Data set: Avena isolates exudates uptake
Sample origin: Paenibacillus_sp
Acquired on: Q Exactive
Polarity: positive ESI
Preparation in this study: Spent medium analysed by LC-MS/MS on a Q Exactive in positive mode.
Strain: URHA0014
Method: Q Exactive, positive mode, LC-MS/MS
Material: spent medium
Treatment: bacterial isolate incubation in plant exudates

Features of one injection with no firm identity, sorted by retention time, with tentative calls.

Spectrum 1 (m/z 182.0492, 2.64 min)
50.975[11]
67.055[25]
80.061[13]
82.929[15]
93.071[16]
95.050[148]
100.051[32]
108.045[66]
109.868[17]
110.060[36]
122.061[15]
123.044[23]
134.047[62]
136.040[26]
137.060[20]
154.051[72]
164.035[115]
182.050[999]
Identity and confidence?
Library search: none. No confident formula. Small ions: 93.071 C7H9+, 67.055 C5H7+.

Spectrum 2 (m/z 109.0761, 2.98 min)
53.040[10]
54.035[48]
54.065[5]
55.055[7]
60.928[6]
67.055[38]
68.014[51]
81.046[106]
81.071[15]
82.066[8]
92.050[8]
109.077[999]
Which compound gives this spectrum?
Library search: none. No confident formula. Small ions: 92.050 C6H6N+, 82.066 C5H8N+, 81.071 C6H9+, 81.046 C4H5N2+, 67.055 C5H7+, 55.055 C4H7+, 54.035 C3H4N+, 53.040 C4H5+.

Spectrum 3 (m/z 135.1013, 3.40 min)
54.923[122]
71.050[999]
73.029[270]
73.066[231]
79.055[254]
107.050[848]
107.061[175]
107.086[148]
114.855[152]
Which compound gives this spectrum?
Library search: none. No confident formula. Small ions: 73.066 C4H9O+.

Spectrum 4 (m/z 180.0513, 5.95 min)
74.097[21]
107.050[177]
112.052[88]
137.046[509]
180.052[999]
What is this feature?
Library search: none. No confident formula.

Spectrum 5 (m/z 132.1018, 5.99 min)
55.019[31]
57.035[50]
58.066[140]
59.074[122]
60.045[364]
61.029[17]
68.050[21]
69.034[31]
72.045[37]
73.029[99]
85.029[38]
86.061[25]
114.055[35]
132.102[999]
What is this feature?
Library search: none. No confident formula. Small ions: 86.061 C4H8NO+, 73.029 C3H5O2+, 72.045 C3H6NO+, 60.045 C2H6NO+, 58.066 C3H8N+, 57.035 C3H5O+.

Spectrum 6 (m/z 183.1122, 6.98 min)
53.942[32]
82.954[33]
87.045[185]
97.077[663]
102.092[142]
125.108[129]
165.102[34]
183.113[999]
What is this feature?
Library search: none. No confident formula. Small ions: 125.108 C7H13N2+, 97.077 C5H9N2+, 87.045 C4H7O2+.

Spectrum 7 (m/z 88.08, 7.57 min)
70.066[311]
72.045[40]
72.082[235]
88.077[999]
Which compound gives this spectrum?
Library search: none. No confident formula.

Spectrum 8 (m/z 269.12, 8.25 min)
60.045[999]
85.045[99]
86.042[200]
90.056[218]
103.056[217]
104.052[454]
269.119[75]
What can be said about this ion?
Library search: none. No confident formula. Small ions: 60.045 C2H6NO+.

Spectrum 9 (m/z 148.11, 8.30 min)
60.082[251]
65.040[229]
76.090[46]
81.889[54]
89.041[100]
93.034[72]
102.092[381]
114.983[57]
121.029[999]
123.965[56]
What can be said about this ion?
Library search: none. No confident formula. Small ions: 60.082 C3H10N+.

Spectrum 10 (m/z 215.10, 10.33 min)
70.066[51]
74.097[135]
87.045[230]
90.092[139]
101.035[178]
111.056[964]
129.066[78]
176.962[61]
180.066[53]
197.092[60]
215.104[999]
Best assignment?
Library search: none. No confident formula. Small ions: 90.092 C4H12NO+, 87.045 C4H7O2+, 74.097 C4H12N+, 70.066 C4H8N+.

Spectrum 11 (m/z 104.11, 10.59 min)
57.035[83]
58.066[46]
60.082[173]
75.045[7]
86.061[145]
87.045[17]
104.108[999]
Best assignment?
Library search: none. No confident formula. Small ions: 60.082 C3H10N+, 58.066 C3H8N+.

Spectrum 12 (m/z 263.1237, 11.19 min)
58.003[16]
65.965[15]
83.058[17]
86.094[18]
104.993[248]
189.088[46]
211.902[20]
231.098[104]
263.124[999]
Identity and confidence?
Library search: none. No confident formula.

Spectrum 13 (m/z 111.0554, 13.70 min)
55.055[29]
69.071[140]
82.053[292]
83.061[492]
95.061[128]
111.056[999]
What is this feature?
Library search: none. No confident formula. Small ions: 95.061 C5H7N2+, 83.061 C4H7N2+, 55.055 C4H7+.

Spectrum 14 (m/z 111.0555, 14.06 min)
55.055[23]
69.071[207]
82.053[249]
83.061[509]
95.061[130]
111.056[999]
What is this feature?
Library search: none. No confident formula. Small ions: 95.061 C5H7N2+, 83.061 C4H7N2+.

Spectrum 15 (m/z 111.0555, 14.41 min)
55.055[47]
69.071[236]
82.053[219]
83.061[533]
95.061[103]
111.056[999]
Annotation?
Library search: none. No confident formula. Small ions: 95.061 C5H7N2+, 83.061 C4H7N2+, 55.055 C4H7+.
